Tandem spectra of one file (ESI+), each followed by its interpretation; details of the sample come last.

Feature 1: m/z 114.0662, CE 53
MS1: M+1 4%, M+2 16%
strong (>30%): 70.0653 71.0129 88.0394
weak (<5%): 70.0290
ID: Ion C4H8N3O+, likely [M+H]+ of C4H7N3O; structure open. RT 29.9 min.

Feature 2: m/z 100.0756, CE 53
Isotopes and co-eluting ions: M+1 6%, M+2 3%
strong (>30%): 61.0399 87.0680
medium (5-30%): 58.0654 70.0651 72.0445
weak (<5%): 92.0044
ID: Ion formula C5H10NO+; adduct and structure open. Some main peaks are unassigned, so the spectrum may be mixed. RT 29.9 min.

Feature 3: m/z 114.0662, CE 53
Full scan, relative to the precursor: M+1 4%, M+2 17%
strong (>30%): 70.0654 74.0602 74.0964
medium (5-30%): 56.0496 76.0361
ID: Tentative composition C4H8N3O+. This scan alone may not settle the call. RT 30.2 min.

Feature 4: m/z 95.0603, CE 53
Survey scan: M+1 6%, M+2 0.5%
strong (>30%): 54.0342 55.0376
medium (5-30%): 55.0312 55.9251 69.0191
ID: Ion formula C5H7N2+; adduct and structure open. Some main peaks are unassigned, so the spectrum may be mixed. RT 30.2 min.

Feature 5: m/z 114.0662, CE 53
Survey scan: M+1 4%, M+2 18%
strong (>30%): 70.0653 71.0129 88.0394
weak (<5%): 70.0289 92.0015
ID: Ion C4H8N3O+, likely [M+H]+ of C4H7N3O; structure open. RT 30.3 min.

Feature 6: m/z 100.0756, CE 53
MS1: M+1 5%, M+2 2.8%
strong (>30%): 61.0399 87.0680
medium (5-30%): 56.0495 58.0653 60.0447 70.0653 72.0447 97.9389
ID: Ion formula C5H10NO+; adduct and structure open. RT 30.3 min.
Peaks:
  56.0495 = C3H6N+ loss of C2H4O
  58.0653 = C3H8N+ loss of C2H2O
  60.0447 = C2H6NO+ loss of C3H4
  70.0653 = C4H8N+ loss of CH2O
  72.0447 = C3H6NO+ loss of C2H4

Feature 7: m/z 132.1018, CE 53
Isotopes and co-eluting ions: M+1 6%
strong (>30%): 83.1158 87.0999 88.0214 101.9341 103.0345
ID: Ion formula C6H14NO2+; adduct and structure open. Some main peaks are unassigned, so the spectrum may be mixed. RT 30.3 min.

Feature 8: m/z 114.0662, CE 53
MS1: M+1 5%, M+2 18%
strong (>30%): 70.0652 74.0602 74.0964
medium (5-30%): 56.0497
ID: Tentative composition C4H8N3O+. This scan alone may not settle the call. RT 30.5 min.

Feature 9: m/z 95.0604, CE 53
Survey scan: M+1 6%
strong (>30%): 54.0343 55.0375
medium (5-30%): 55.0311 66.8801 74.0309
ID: Ion formula C5H7N2+; adduct and structure open. Some main peaks are unassigned, so the spectrum may be mixed. RT 30.6 min.

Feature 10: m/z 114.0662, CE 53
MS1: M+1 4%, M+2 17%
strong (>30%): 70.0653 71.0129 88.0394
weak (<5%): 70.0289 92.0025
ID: Ion C4H8N3O+, likely [M+H]+ of C4H7N3O; structure open. RT 30.6 min.

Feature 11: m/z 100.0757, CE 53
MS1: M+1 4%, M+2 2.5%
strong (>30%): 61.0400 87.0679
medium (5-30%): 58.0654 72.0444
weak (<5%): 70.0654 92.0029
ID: Ion formula C5H10NO+; adduct and structure open. Some main peaks are unassigned, so the spectrum may be mixed. RT 30.6 min.

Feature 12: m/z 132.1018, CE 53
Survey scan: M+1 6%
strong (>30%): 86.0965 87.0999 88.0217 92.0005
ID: Ion C6H14NO2+, likely [M+H]+ of C6H13NO2; structure open. Some main peaks are unassigned, so the spectrum may be mixed. RT 30.7 min.

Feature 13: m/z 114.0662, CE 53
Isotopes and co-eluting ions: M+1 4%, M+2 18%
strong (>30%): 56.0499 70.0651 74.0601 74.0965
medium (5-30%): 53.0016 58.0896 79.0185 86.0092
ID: Ion formula C4H8N3O+; adduct and structure open. This scan alone may not settle the call. RT 30.9 min.

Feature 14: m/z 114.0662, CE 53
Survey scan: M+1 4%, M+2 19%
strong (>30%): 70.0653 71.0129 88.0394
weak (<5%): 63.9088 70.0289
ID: Ion C4H8N3O+, likely [M+H]+ of C4H7N3O; structure open. RT 31.0 min.

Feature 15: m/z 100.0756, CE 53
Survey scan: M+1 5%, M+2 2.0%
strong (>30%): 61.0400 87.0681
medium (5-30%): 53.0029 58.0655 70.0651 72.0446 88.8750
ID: Ion formula C5H10NO+; adduct and structure open. RT 31.0 min.
Peaks:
  53.0029 = C3HO+ loss of C2H9N
  58.0655 = C3H8N+ loss of C2H2O
  70.0651 = C4H8N+ loss of CH2O
  72.0446 = C3H6NO+ loss of C2H4

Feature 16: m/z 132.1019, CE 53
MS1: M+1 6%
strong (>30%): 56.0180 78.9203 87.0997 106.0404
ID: Ion formula C6H14NO2+; adduct and structure open. Some main peaks are unassigned, so the spectrum may be mixed. RT 31.1 min.

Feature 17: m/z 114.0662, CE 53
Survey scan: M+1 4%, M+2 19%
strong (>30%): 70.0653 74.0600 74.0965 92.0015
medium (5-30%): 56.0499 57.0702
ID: Ion formula C4H8N3O+; adduct and structure open. RT 31.3 min.

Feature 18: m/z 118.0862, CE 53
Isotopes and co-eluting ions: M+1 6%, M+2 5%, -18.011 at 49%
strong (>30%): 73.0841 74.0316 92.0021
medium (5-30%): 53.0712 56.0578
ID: Tentative composition C5H12NO2+. Some main peaks are unassigned, so the spectrum may be mixed. RT 31.3 min.

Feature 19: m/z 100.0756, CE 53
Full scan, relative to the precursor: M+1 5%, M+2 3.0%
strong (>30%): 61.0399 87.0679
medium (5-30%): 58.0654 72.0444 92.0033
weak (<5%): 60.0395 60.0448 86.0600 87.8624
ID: Ion formula C5H10NO+; adduct and structure open. Some main peaks are unassigned, so the spectrum may be mixed. RT 31.4 min.

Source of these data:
Acquired on: Thermo Q Exactive Orbitrap
Preparation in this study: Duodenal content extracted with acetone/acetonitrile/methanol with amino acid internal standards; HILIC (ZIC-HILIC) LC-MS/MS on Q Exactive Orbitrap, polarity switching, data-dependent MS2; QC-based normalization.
Run type: pooled QC
Run details: sample source: Quality Control; treatment group: Quality Control; chromatography: HILIC; Merck SeQuant ZIC-HILIC (150 x 2.1 mm, 5 µm); material: Duodenum
Data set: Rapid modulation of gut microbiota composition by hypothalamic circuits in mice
